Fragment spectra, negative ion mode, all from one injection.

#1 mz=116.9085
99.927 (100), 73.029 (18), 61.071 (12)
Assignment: Likely inorganic or metal-containing ion. A better scan would help confirm this. The spectrum may be mixed. tR 1889 s. CE 53.

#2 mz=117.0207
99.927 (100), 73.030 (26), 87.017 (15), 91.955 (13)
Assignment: Likely inorganic or metal-containing ion. The spectrum may be mixed. tR 1892 s. CE 53.

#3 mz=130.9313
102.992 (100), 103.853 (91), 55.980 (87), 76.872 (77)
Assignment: Likely inorganic or metal-containing ion. The spectrum may be mixed. tR 1893 s. CE 53.

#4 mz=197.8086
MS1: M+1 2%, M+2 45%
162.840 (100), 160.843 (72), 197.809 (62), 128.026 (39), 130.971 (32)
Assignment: Likely inorganic or metal-containing ion. tR 1895 s. CE 53.

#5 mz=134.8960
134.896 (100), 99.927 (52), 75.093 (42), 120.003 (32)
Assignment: Likely inorganic or metal-containing ion. A better scan would help confirm this. The spectrum may be mixed. tR 1896 s. CE 53.

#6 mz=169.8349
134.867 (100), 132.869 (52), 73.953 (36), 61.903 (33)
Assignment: Likely inorganic or metal-containing ion. tR 1896 s. CE 53.

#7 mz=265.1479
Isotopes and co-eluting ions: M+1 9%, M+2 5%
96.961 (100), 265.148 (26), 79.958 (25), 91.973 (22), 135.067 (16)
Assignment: Best ion formula, uncertain: C12H25O4S-. Class: Organic sulfuric acids and derivatives. tR 1896 s. CE 53.
Annotated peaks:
96.961 HO4S-
135.067 C5H11O4-
265.148 C12H25O4S- precursor
Chance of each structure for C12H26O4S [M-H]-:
0.30 Dodecyl sulfate, CCCCCCCCCCCCOS(=O)(=O)O
0.70 something else

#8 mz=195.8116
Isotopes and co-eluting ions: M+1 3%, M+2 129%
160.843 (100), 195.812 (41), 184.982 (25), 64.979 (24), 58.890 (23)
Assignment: Likely inorganic or metal-containing ion. tR 1899 s. CE 53.

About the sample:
Source: Rattus norvegicus
Mass spectrometer: Thermo Q Exactive Orbitrap
Preparation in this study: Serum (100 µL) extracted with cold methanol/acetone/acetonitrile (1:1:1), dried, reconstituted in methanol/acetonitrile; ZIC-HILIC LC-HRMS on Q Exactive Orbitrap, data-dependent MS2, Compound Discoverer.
Sample: time: 3 weeks treatment; material: serum; health: control (group housed); treatment: vehicle (saline); group: Control
Data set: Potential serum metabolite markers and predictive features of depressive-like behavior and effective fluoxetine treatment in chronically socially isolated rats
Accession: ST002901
